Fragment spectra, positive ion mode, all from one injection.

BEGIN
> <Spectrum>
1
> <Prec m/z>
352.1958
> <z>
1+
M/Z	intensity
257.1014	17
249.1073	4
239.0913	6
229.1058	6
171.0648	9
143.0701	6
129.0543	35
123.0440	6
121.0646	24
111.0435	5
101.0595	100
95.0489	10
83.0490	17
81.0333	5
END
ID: Ion formula probably C15H30NO8+. Estimated probability 0.51. RT 2.5 min.
Peak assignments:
  257.1014 = C12H17O6+ (loss of C3H13NO2)
  239.0913 = C12H15O5+
  171.0648 = C8H11O4+
  143.0701 = C7H11O3+
  129.0543 = C6H9O3+
  123.0440 = C7H7O2+
  121.0646 = C8H9O+
  111.0435 = C6H7O2+
  101.0595 = C5H9O2+
  95.0489 = C6H7O+
  83.0490 = C5H7O+
  81.0333 = C5H5O+

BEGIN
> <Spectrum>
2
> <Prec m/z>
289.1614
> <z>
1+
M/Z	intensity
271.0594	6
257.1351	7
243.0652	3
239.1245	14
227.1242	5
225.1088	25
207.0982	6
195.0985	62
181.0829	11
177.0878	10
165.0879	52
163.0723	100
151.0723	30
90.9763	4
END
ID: Ion formula probably C10H21N6O4+. RT 2.5 min.

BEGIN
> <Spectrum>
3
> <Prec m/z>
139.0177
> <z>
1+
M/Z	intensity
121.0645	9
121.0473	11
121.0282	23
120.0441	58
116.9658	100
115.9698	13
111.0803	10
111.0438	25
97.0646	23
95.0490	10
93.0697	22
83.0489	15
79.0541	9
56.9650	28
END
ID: No annotation. RT 2.6 min.

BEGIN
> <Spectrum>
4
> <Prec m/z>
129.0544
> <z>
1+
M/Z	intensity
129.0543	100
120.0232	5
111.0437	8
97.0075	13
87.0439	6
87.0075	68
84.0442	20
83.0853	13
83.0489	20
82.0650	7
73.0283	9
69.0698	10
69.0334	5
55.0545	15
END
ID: C6H9O3+; most likely C6H8O3 as [M+H]+. No structure assigned. Estimated probability 0.76. RT 2.6 min.
Peak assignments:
  129.0543 = precursor
  111.0437 = C6H7O2+ (loss of H2O)
  87.0439 = C4H7O2+ (loss of C2H2O)
  87.0075 = C3H3O3+ (loss of C3H6)
  83.0489 = C5H7O+ (loss of CH2O2)
  73.0283 = C3H5O2+ (loss of C3H4O)
  69.0334 = C4H5O+ (loss of C2H4O2)
  55.0545 = C4H7+ (loss of C2H2O3)

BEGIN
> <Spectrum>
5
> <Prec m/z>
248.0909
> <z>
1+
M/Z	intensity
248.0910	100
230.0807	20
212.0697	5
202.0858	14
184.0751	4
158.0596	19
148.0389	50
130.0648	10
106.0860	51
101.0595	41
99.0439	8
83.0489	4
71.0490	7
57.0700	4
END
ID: The ion is C13H14NO4+. Estimated probability 0.99. RT 2.7 min.
Peak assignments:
  248.0910 = precursor
  230.0807 = C13H12NO3+ (loss of H2O)
  212.0697 = C13H10NO2+ (loss of 2 H2O)
  202.0858 = C12H12NO2+ (loss of CH2O2)
  184.0751 = C12H10NO+ (loss of CH2O2 + H2O)
  158.0596 = C10H8NO+ (loss of C3H6O3)
  148.0389 = C8H6NO2+
  130.0648 = C9H8N+
  101.0595 = C5H9O2+
  99.0439 = C5H7O2+
  83.0489 = C5H7O+
  71.0490 = C4H7O+
  57.0700 = C4H9+

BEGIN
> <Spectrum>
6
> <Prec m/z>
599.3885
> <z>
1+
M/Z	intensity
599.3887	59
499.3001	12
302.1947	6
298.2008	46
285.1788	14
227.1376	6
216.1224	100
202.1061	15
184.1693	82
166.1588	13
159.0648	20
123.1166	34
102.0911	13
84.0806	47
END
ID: Ion formula probably C31H55N2O9+. Estimated probability 0.67. RT 2.7 min.
Peak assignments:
  599.3887 = precursor
  499.3001 = C25H43N2O8+
  302.1947 = C15H28NO5+
  298.2008 = C16H28NO4+
  227.1376 = C11H19N2O3+
  216.1224 = C10H18NO4+
  202.1061 = C9H16NO4+
  184.1693 = C11H22NO+
  166.1588 = C11H20N+
  159.0648 = C7H11O4+
  123.1166 = C9H15+
  102.0911 = C5H12NO+
  84.0806 = C5H10N+

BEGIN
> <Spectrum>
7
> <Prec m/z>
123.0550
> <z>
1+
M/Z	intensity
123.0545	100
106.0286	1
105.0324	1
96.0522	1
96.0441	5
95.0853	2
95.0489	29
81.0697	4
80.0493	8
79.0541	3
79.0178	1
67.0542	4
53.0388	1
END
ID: The ion is C6H7N2O+. RT 2.7 min.

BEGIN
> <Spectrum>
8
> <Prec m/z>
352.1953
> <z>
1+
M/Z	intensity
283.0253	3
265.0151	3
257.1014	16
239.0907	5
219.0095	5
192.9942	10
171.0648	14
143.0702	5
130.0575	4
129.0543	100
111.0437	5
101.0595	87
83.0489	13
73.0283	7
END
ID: Ion formula probably C15H30NO8+. Estimated probability 0.51. RT 2.7 min.
Peak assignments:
  257.1014 = C12H17O6+ (loss of C3H13NO2)
  239.0907 = C12H15O5+
  171.0648 = C8H11O4+
  143.0702 = C7H11O3+
  129.0543 = C6H9O3+
  111.0437 = C6H7O2+
  101.0595 = C5H9O2+
  83.0489 = C5H7O+
  73.0283 = C3H5O2+

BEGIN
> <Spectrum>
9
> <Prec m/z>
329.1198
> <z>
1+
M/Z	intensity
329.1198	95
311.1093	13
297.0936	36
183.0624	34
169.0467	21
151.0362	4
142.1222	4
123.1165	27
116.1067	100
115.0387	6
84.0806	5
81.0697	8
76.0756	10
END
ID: C13H22NaO8+; most likely C13H22O8 as [M+Na]+. No structure assigned. Estimated probability 0.98. RT 2.7 min.
Peak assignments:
  329.1198 = precursor
  311.1093 = C13H20NaO7+ (loss of H2O)
  297.0936 = C12H18NaO7+ (loss of CH4O)
  183.0624 = C7H12NaO4+
  169.0467 = C6H10NaO4+
  123.1165 = C9H15+
  115.0387 = C5H7O3+
  81.0697 = C6H9+

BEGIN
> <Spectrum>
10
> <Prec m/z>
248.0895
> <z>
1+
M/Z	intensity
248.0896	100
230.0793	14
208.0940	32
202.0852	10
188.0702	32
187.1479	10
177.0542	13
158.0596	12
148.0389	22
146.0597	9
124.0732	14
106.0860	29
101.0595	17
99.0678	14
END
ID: Ion formula probably C11H15NNaO4+. A better scan would help confirm this. Estimated probability 0.72. RT 2.8 min.
Peak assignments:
  248.0896 = precursor
  188.0702 = C11H10NO2+ (loss of H5NaO2)
  177.0542 = C10H9O3+ (loss of CH6NNaO)
  158.0596 = C10H8NO+ (loss of CH7NaO3)
  148.0389 = C8H6NO2+
  146.0597 = C9H8NO+
  124.0732 = C5H11NNaO+
  106.0860 = C4H12NO2+
  101.0595 = C5H9O2+

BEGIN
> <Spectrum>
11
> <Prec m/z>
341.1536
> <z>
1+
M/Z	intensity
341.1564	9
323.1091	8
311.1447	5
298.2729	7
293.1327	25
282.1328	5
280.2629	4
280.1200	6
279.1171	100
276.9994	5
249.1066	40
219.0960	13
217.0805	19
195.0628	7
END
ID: Ion formula probably C11H22N6NaO5+. Estimated probability 0.69. RT 2.8 min.
Peak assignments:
  341.1564 = precursor
  293.1327 = C10H18N6NaO3+ (loss of CH4O2)
  279.1171 = C9H16N6NaO3+ (loss of C2H6O2)
  249.1066 = C8H14N6NaO2+ (loss of C3H8O3)
  219.0960 = C7H12N6NaO+
  217.0805 = C8H13N2O5+
Chance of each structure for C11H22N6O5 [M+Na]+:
  COCN(CO)c1nc(NCO)nc(N(COC)COC)n1: 0.06
  COCN(CO)c1nc(N(C)CO)nc(N(CO)COC)n1 (in silico): 0.04
  COCNc1nc(N(CO)COC)nc(N(CO)COC)n1: 0.03
  not listed: 0.87

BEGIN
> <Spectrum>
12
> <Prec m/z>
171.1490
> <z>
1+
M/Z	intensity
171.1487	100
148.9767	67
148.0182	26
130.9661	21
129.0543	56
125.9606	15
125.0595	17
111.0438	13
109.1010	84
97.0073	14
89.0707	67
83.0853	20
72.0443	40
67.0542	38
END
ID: C9H19N2O+; most likely C9H18N2O as [M+H]+. No structure assigned. Estimated probability 0.82. RT 2.8 min.
Peak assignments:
  171.1487 = precursor
  109.1010 = C8H13+ (loss of CH6N2O)
  89.0707 = C3H9N2O+ (loss of C6H10)
  83.0853 = C6H11+ (loss of C3H8N2O)
  72.0443 = C3H6NO+ (loss of C6H13N)
  67.0542 = C5H7+

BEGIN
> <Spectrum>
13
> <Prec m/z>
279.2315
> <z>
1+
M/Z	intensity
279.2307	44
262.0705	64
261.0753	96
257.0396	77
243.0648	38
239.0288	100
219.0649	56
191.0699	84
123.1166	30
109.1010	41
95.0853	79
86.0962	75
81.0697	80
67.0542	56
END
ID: By mass alone: 123.1166 C9H15+, 109.1010 C8H13+, 95.0853 C7H11+, 86.0962 C5H12N+, 81.0697 C6H9+, 67.0542 C5H7+. RT 2.9 min.

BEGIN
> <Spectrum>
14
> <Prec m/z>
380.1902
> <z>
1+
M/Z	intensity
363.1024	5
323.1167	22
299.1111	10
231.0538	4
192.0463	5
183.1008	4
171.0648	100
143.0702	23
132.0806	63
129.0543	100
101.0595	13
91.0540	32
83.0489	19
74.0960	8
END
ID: Formula candidates: C16H30NO9+ (83% of fragment height). Assuming C16H30NO9+: fragments: 299.1111 C14H19O7+, 183.1008 C10H15O3+, 171.0648 C8H11O4+, 143.0702 C7H11O3+, 129.0543 C6H9O3+, 101.0595 C5H9O2+, 91.0540 C7H7+, 83.0489 C5H7O+. RT 2.9 min.

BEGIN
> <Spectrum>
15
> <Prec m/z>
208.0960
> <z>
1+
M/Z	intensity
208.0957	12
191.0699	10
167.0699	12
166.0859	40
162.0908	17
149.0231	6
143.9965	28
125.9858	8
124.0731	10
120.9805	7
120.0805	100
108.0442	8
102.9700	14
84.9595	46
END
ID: Likely N-acetylphenylalanine, CC(=O)NC(Cc1ccccc1)C(=O)O (C11H13NO3, [M+H]+). Class: Carboxylic acids and derivatives. Estimated probability 0.89. RT 2.9 min.
Peak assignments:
  208.0957 = precursor
  191.0699 = C11H11O3+ (loss of NH3)
  167.0699 = C9H11O3+ (loss of C2H3N)
  166.0859 = C9H12NO2+ (loss of C2H2O)
  162.0908 = C10H12NO+ (loss of CH2O2)
  149.0231 = C8H5O3+ (loss of C3H9N)
  120.0805 = C8H10N+ phenylalanine immonium
  108.0442 = C6H6NO+
Chance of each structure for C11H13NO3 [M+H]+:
  N-acetylphenylalanine, CC(=O)NC(Cc1ccccc1)C(=O)O: 0.89
  not listed: 0.11

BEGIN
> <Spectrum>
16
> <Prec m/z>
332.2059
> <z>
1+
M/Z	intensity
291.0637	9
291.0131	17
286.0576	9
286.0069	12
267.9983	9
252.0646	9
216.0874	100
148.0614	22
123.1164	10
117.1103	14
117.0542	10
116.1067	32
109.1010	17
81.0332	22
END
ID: Ion formula probably C16H30NO6+. A better scan would help confirm this. RT 2.9 min.

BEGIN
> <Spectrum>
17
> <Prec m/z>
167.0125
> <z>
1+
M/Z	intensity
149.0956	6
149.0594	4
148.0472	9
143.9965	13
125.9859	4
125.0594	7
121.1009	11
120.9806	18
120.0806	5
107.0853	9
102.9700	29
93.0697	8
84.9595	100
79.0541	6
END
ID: Likely inorganic or metal-containing ion. Estimated probability 0.80. RT 3.0 min.

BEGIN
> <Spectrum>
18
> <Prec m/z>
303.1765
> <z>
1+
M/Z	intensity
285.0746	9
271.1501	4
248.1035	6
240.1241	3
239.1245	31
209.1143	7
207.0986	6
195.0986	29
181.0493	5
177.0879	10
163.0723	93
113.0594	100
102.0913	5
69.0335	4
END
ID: Ion formula probably C11H23N6O4+. Estimated probability 0.69. RT 3.0 min.
Peak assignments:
  271.1501 = C10H19N6O3+ (loss of CH4O)
  239.1245 = C9H15N6O2+ (loss of C2H8O2)
  209.1143 = C8H13N6O+ (loss of C3H10O3)
  207.0986 = C8H11N6O+ (loss of C3H12O3)
  163.0723 = C6H7N6+
  113.0594 = C6H9O2+
  102.0913 = C5H12NO+
  69.0335 = C4H5O+

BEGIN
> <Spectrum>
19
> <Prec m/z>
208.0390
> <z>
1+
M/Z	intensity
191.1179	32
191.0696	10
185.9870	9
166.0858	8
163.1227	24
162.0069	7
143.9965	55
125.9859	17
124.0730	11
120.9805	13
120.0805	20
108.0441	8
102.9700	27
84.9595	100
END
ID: Unknown. RT 3.1 min.

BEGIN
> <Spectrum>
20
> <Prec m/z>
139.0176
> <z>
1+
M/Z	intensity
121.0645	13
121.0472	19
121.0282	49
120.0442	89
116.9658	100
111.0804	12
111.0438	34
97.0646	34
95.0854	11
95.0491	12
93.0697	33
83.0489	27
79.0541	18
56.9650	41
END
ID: Unknown. RT 3.1 min.

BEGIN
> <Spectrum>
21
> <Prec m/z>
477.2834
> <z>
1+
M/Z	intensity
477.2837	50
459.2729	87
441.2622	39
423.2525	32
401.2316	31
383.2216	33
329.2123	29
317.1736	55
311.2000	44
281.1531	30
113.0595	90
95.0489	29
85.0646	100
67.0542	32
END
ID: C27H41O7+; most likely C27H40O7 as [M+H]+. No structure assigned. Estimated probability 0.78. RT 3.2 min.
Peak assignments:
  477.2837 = precursor
  459.2729 = C27H39O6+ (loss of H2O)
  441.2622 = C27H37O5+ (loss of 2 H2O)
  423.2525 = C27H35O4+ (loss of 3 H2O)
  401.2316 = C24H33O5+ (loss of C3H8O2)
  383.2216 = C24H31O4+ (loss of C3H10O3)
  317.1736 = C19H25O4+
  311.2000 = C21H27O2+
  113.0595 = C6H9O2+
  95.0489 = C6H7O+
  85.0646 = C5H9O+
  67.0542 = C5H7+

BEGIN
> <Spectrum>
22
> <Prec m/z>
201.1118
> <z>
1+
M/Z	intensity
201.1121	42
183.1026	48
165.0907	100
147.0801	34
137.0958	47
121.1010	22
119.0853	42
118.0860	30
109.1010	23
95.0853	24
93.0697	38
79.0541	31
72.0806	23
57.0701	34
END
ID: C10H17O4+; most likely C10H16O4 as [M+H]+. No structure assigned. Estimated probability 0.74. RT 3.3 min.
Peak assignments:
  201.1121 = precursor
  165.0907 = C10H13O2+ (loss of 2 H2O)
  147.0801 = C10H11O+ (loss of 3 H2O)
  137.0958 = C9H13O+ (loss of CH2O2 + H2O)
  119.0853 = C9H11+ (loss of CH6O4)
  109.1010 = C8H13+ (loss of C2H4O4)
  95.0853 = C7H11+
  93.0697 = C7H9+
  79.0541 = C6H7+
  57.0701 = C4H9+

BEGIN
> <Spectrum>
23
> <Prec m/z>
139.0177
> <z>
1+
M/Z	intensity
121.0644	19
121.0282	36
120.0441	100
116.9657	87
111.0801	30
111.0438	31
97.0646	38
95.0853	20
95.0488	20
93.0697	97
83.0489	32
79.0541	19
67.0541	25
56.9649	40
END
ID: Unknown. RT 3.3 min.

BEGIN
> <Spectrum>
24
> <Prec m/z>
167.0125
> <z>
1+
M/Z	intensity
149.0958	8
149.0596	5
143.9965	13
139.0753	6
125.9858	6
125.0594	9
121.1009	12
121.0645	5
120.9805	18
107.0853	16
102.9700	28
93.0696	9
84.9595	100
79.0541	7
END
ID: Likely inorganic or metal-containing ion. A better scan would help confirm this. Estimated probability 0.78. RT 3.4 min.

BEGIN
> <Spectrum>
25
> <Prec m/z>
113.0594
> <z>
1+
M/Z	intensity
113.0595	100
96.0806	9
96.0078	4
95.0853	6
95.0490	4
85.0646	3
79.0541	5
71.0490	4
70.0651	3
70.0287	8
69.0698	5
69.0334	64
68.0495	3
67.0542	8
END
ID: Tentatively (Hydroxyethyl)methacrylate, C=C(C)C(=O)OCCO (C6H10O3, [M+H-H2O]+). Estimated probability 0.65. RT 3.4 min.
Peak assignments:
  113.0595 = precursor
  95.0490 = C6H7O+ (loss of H2O)
  85.0646 = C5H9O+ (loss of CO)
  71.0490 = C4H7O+ (loss of C2H2O)
  69.0698 = C5H9+ (loss of CO2)
  69.0334 = C4H5O+ (loss of C2H4O)
  67.0542 = C5H7+ (loss of CH2O2)
Chance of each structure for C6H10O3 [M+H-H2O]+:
  (Hydroxyethyl)methacrylate, C=C(C)C(=O)OCCO: 0.65
  not listed: 0.35

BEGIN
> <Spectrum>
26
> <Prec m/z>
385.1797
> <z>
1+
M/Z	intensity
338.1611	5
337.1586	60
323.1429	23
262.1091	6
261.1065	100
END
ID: Ion formula probably C13H26N6NaO6+. Estimated probability 0.67. RT 3.4 min.
Peak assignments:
  337.1586 = C12H22N6NaO4+ (loss of CH4O2)
  323.1429 = C11H20N6NaO4+ (loss of C2H6O2)
  261.1065 = C8H15N5O5+•
Chance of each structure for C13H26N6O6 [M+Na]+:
  COCN(COC)c1nc(N(CO)CO)nc(N(COC)COC)n1: 0.32
  COCN(CO)c1nc(N(CO)COC)nc(N(COC)COC)n1: 0.12
  not listed: 0.56

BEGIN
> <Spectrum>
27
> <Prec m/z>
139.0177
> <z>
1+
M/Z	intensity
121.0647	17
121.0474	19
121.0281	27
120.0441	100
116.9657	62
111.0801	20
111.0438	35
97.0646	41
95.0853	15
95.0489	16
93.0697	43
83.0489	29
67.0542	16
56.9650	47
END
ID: No annotation. RT 3.4 min.

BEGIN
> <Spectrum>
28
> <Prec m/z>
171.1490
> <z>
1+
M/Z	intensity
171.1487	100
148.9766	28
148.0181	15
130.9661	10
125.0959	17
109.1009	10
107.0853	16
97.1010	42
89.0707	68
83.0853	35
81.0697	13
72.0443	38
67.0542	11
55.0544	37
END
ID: C9H19N2O+; most likely C9H18N2O as [M+H]+. No structure assigned. Estimated probability 0.85. RT 3.5 min.
Peak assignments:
  171.1487 = precursor
  125.0959 = C8H13O+ (loss of CH6N2)
  109.1009 = C8H13+ (loss of CH6N2O)
  107.0853 = C8H11+ (loss of CH8N2O)
  97.1010 = C7H13+ (loss of C2H6N2O)
  89.0707 = C3H9N2O+ (loss of C6H10)
  83.0853 = C6H11+ (loss of C3H8N2O)
  81.0697 = C6H9+ (loss of C3H10N2O)
  72.0443 = C3H6NO+ (loss of C6H13N)
  67.0542 = C5H7+
  55.0544 = C4H7+
Chance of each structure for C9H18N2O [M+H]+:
  3-Cyclohexyl-1,1-dimethylurea, CN(C)C(=O)NC1CCCCC1: 0.20
  not listed: 0.80

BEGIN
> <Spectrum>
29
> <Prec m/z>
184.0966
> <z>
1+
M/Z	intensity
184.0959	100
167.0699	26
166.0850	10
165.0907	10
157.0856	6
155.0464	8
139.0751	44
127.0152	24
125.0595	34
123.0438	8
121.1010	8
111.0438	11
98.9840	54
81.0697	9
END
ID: C9H14NO3+; most likely C9H13NO3 as [M+H]+. No structure assigned. Estimated probability 0.89. RT 3.5 min.
Peak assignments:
  184.0959 = precursor
  167.0699 = C9H11O3+ (loss of NH3)
  166.0850 = C9H12NO2+ (loss of H2O)
  157.0856 = C8H13O3+ (loss of HCN)
  139.0751 = C8H11O2+ (loss of CH3NO)
  125.0595 = C7H9O2+ (loss of C2H5NO)
  123.0438 = C7H7O2+ (loss of C2H7NO)
  111.0438 = C6H7O2+ (loss of C3H7NO)
  81.0697 = C6H9+
Chance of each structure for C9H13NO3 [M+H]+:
  3-Aipta, CC(=O)C1=C(O)C(C(C)C)NC1=O: 0.19
  not listed: 0.81

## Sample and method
Species: Alternaria
Instrument: Q Exactive
Study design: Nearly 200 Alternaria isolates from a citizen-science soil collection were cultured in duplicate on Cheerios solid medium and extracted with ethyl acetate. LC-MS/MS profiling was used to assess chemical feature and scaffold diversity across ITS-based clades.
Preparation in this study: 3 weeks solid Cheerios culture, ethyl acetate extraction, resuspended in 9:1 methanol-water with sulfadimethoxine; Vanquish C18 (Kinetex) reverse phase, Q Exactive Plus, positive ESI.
Time: 3 weeks
Method: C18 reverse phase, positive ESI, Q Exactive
Extract: ethyl acetate
Material: fungal culture extract
Project: Chemical and Genetic Fungal Diversity
Repository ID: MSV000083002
